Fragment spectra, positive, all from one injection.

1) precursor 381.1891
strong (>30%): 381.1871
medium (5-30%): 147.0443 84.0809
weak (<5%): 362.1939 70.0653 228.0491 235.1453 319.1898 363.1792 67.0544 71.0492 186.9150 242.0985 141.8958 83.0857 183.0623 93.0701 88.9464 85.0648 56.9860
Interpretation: Losses from the precursor: H2O to 363.1792. Low-mass fragments fit 93.0701 C7H9+, 85.0648 C5H9O+, 84.0809 C5H10N+, 83.0857 C6H11+, 71.0492 C4H7O+, 70.0653 C4H8N+, 67.0544 C5H7+. Possible markers: 84.0809 (lysine or pipecolate immonium), 70.0653 (proline immonium). Formula: undetermined. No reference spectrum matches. Eluted at 3.7 min.

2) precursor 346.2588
strong (>30%): 60.0449 [C2H6NO+]
medium (5-30%): 173.1174 [C9H17O3+ (loss of C9H19NO2)] 346.2584 [C18H36NO5+ (precursor)] 142.1228 [C8H16NO+] 196.1326 155.1064 [C9H15O2+ (loss of C9H21NO3)] 160.1335 [C8H18NO2+ (loss of C10H18O3)] 232.1547 [C11H22NO4+ (loss of C7H14O)] 99.0803 [C6H11O+] 211.1331
weak (<5%): 139.1115 [C9H15O+] 214.1441 71.0858 109.1011
Interpretation: C18H36NO5+; most likely C18H35NO5 as [M+H]+. No structure assigned. This scan alone may not settle the call. Eluted at 3.8 min.

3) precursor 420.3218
strong (>30%): 420.3224 [C24H42N3O3+ (precursor)]
medium (5-30%): 123.0440 [C7H7O2+] 84.0809 [C5H10N+]
weak (<5%): 318.2181 [C18H28N3O2+ (loss of C6H14O)] 349.2384 81.0699 [C6H9+] 95.0857 [C7H11+] 72.0810 [C4H10N+] 70.0655 [C4H8N+] 107.0854 [C8H11+] 119.0851 [C9H11+] 132.0651 [C5H10NO3+] 169.1295 97.9193 50.9524
Interpretation: Ion formula probably C24H42N3O3+. This scan alone may not settle the call. Eluted at 3.8 min.

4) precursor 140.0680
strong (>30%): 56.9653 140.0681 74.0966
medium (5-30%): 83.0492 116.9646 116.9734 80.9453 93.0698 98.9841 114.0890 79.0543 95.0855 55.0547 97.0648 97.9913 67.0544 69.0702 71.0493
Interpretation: Ion formula probably C5H11NNaO2+. The call may need more than this one scan. Some main peaks are unassigned, so the spectrum may be mixed. Eluted at 3.8 min.

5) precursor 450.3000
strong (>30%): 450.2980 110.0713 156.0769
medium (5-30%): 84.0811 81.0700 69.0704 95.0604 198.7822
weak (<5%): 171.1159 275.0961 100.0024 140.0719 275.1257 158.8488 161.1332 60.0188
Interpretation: Ion formula probably C29H40NO3+. Another ion of the same compound would help confirm this. Eluted at 3.8 min.

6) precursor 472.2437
strong (>30%): 180.1018 [C10H14NO2+]
medium (5-30%): 347.1603 [C18H23N2O5+ (loss of C7H11NO)] 303.1693 [C17H23N2O3+ (loss of C8H11NO3)]
weak (<5%): 86.0968 [C5H12N+] 70.0652 [C4H8N+] 144.1017 [C7H14NO2+] 84.0809 124.0757 119.0853 121.1013 181.1053
Interpretation: Ion formula probably C25H34N3O6+. Another ion of the same compound would help confirm this. Eluted at 3.8 min.

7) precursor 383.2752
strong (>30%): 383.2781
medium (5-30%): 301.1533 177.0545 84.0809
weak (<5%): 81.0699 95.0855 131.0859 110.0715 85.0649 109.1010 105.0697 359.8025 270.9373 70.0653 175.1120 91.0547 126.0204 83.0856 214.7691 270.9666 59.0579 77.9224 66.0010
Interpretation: Low-mass fragments fit 131.0859 C10H11+, 109.1010 C8H13+, 105.0697 C8H9+, 95.0855 C7H11+, 91.0547 C7H7+, 85.0649 C5H9O+, 84.0809 C5H10N+, 83.0856 C6H11+, 81.0699 C6H9+, 70.0653 C4H8N+. Possible markers: 91.0547 (benzyl or tropylium), 84.0809 (lysine or pipecolate immonium), 70.0653 (proline immonium). Formula: undetermined. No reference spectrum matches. Eluted at 3.8 min.

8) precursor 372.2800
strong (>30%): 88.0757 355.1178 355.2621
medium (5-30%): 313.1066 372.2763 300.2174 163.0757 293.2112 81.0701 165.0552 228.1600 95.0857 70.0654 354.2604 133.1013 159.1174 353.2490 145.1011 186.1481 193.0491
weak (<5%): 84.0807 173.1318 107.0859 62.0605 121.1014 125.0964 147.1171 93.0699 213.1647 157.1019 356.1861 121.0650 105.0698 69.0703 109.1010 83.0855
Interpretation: Low-mass fragments fit 159.1174 C12H15+, 145.1011 C11H13+, 133.1013 C10H13+, 95.0857 C7H11+, 88.0757 C4H10NO+, 81.0701 C6H9+, 70.0654 C4H8N+. Formula: undetermined. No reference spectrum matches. Eluted at 3.8 min.

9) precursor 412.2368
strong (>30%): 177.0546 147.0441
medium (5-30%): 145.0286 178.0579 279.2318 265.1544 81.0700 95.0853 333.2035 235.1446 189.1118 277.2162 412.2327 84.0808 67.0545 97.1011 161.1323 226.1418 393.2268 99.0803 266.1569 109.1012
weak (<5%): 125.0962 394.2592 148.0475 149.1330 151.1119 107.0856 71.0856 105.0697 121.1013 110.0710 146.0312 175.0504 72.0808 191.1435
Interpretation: Low-mass fragments fit 161.1323 C12H17+, 109.1012 C8H13+, 97.1011 C7H13+, 95.0853 C7H11+, 84.0808 C5H10N+, 81.0700 C6H9+, 67.0545 C5H7+. Formula: undetermined. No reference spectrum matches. Eluted at 3.8 min.

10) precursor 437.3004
strong (>30%): 84.0809 [C5H10N+] 437.3021 [C24H41N2O5+ (precursor)]
medium (5-30%): 124.0393 [C6H6NO2+] 123.0552 [C6H7N2O+] 130.0862 [C6H12NO2+] 199.1472 [C15H19+] 86.0964 [C5H12N+] 372.2760 [C20H38NO5+ (loss of C4H3N)] 307.2463 105.0700 [C8H9+] 406.9052 85.0843 99.0809 [C6H11O+] 107.0853 [C8H11+] 95.0854 [C7H11+] 133.1012 [C10H13+] 119.0854 [C9H11+] 93.0701 [C7H9+] 240.0078 120.0809 [C8H10N+] 125.0958 [C8H13O+] 225.1594 [C12H21N2O2+] 70.0655 [C4H8N+] 133.1412 124.0760 [C7H10NO+] 73.0858 62.8958
Interpretation: Ion formula probably C24H41N2O5+. This scan alone may not settle the call. Eluted at 3.8 min.

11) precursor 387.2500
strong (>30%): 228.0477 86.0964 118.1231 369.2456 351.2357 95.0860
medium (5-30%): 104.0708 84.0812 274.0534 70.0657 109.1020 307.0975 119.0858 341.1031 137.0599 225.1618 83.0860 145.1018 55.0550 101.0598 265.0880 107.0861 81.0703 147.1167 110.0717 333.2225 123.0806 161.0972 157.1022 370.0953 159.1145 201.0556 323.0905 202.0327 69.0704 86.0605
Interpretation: Low-mass fragments fit 147.1167 C11H15+, 145.1018 C11H13+, 123.0806 C8H11O+, 119.0858 C9H11+, 118.1231 C6H16NO+, 109.1020 C8H13+, 107.0861 C8H11+, 104.0708 C4H10NO2+, 101.0598 C5H9O2+, 95.0860 C7H11+, 86.0964 C5H12N+, 86.0605 C4H8NO+, 84.0812 C5H10N+, 83.0860 C6H11+, 81.0703 C6H9+, 70.0657 C4H8N+, 69.0704 C5H9+, 55.0550 C4H7+. Possible markers: 86.0964 (leucine or isoleucine immonium), 84.0812 (lysine or pipecolate immonium), 70.0657 (proline immonium). Formula: undetermined. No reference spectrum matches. Eluted at 3.8 min.

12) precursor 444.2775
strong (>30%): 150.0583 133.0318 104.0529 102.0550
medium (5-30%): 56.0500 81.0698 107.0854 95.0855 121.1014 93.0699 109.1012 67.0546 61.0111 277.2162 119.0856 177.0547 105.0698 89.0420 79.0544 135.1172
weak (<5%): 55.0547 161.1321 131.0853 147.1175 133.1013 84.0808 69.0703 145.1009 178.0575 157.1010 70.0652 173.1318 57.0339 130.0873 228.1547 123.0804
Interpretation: Tentative formulas, best first: C23H42NO5S+ (100% of fragment height). Under C23H42NO5S+: main product ions: 277.2162 C18H29O2+, 177.0547 C10H9O3+, 161.1321 C12H17+, 150.0583 C5H12NO2S+, 147.1175 C11H15+, 135.1172 C10H15+, 133.1013 C10H13+, 133.0318 C5H9O2S+, 131.0853 C10H11+, 121.1014 C9H13+, 119.0856 C9H11+, 109.1012 C8H13+, 107.0854 C8H11+, 105.0698 C8H9+, 104.0529 C4H10NS+, 102.0550 C4H8NO2+, 95.0855 C7H11+, 93.0699 C7H9+, 89.0420 C4H9S+, 84.0808 C5H10N+, 81.0698 C6H9+, 79.0544 C6H7+, 67.0546 C5H7+, 61.0111 C2H5S+, 56.0500 C3H6N+, 55.0547 C4H7+. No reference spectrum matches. Eluted at 3.9 min.

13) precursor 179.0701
strong (>30%): 147.0441 [C9H7O2+ (loss of CH4O)]
medium (5-30%): 119.0492 [C8H7O+ (loss of C2H4O2)] 56.9653 97.9913 119.0857 133.1012 91.0541 [C7H7+ (loss of C3H4O3)] 95.0492 [C6H7O+ (loss of C4H4O2)] 81.0699 [C6H9+ (loss of C4H2O3)] 105.0700 [C8H9+ (loss of C2H2O3)] 179.0676
weak (<5%): 161.0964 148.0472 155.9752 137.0598 [C8H9O2+ (loss of C2H2O)] 95.0854 [C7H11+ (loss of C3O3)]
Interpretation: Tentatively Methyl 4-hydroxycinnamate, COC(=O)C=Cc1ccc(O)cc1 (C10H10O3, [M+H]+). Eluted at 3.9 min.
Candidates for C10H10O3 [M+H]+, with the chance of each: Methyl 4-hydroxycinnamate, COC(=O)C=Cc1ccc(O)cc1, p=0.64 | methyl (2E)-3-(3-hydroxyphenyl)acrylate, COC(=O)C=Cc1cccc(O)c1, p=0.04 | none of these, p=0.32

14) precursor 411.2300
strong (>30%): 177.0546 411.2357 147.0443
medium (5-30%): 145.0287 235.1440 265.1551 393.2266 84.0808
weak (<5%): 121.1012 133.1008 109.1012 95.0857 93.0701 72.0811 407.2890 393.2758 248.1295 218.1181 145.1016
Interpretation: Low-mass fragments fit 84.0808 C5H10N+. Tentative formulas, best first: C21H35N2O4S+ (84% of fragment height). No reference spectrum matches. Eluted at 3.9 min.

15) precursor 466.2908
strong (>30%): 466.2921 [C24H40N3O6+ (precursor)] 110.0714 [C5H8N3+] 420.2859 [C23H38N3O4+ (loss of CH2O2)]
medium (5-30%): 156.0767 [C6H10N3O2+] 343.1659
weak (<5%): 93.0696 [C7H9+] 402.2740 [C23H36N3O3+ (loss of CH2O2 + H2O)] 70.0654 [C4H8N+] 84.0808 [C5H10N+] 112.0869 [C5H10N3+] 180.1492 [C10H18N3+] 95.0858 [C7H11+] 71.0859 [C5H11+] 447.3000 107.0488 [C7H7O+] 139.1123 [C9H15O+] 133.1013 [C10H13+] 91.0542 [C7H7+] 120.0804 [C8H10N+] 272.1768 [C16H22N3O+ (loss of C8H18O5)] 385.0362 341.1534 121.1018 [C9H13+] 305.1455 147.1165 [C11H15+] 198.7880 119.0849 [C9H11+] 211.1819 83.0606 [C4H7N2+] 107.0856 [C8H11+] 261.8488 67.0545 [C5H7+] 132.9590 202.1461 71.0905
Interpretation: Ion formula probably C24H40N3O6+. Eluted at 3.9 min.

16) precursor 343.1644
strong (>30%): 343.1652 [C19H23N2O4+ (precursor)] 164.0706 [C9H10NO2+ (loss of C10H13NO2)]
medium (5-30%): 136.0758 [C8H10NO+] 180.1023 [C10H14NO2+ (loss of C9H9NO2)] 225.1380 [C15H17N2+ (loss of C4H6O4)]
weak (<5%): 307.0957 211.1233 [C14H15N2+ (loss of C5H8O4)] 84.0807 [C5H10N+] 283.1440 [C17H19N2O2+ (loss of C2H4O2)] 269.1277 [C16H17N2O2+ (loss of C3H6O2)] 121.1007 [C9H13+] 86.0965 [C5H12N+] 81.0700 [C6H9+] 93.0699 [C7H9+] 79.0547 [C6H7+] 265.0864 [C17H13O3+ (loss of C2H10N2O)] 121.0646 [C8H9O+] 135.9512 105.0695 162.0903 71.0859 123.0800
Interpretation: Ion formula probably C19H23N2O4+. Possibly formed in the source. Eluted at 3.9 min.

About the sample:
Source: Mus musculus
Acquired on: Q Exactive
Extract: methanol-water (1:1)
Strain: C57BL/6N
Time: pre sleep deprivation
Method: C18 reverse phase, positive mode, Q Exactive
Treatment: BBS (control)
Sleep: ad libitum
Latitude and longitude as deposited: 42.06 N, 87.67 W
Material: stool
Data set: ONR Primary - Stool
